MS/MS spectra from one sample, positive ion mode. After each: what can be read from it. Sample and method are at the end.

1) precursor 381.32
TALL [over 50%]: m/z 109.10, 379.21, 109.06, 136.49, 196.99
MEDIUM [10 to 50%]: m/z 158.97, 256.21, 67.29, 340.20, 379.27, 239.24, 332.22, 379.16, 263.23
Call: Tentative composition C27H41O+. Another ion of the same compound would help confirm this. RT = 9.0 min

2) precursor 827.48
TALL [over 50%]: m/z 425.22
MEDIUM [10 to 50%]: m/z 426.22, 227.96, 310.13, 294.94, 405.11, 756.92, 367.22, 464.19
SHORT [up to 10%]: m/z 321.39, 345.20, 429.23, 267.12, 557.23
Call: Tentative composition C41H72NaO15+. This spectrum alone may not be enough to confirm it. RT = 7.2 min

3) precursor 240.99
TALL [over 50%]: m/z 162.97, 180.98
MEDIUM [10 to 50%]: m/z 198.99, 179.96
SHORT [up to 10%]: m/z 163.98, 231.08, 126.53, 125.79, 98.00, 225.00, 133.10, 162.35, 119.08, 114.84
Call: Likely inorganic or metal-containing ion. This scan alone may not settle the call. RT = 1.6 min

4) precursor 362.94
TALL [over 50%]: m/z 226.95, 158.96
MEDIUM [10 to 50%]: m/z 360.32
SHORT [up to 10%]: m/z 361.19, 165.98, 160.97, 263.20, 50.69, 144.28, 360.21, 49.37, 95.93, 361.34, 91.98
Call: Likely inorganic or metal-containing ion. This scan alone may not settle the call. RT = 10.8 min

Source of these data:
Organism: Cyanobacteria
Instrument: maXis
Preparation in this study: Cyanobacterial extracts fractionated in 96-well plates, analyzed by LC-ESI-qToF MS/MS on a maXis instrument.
Method: LC-ESI-qToF MS/MS, maXis
Data set: Cyanobacteria
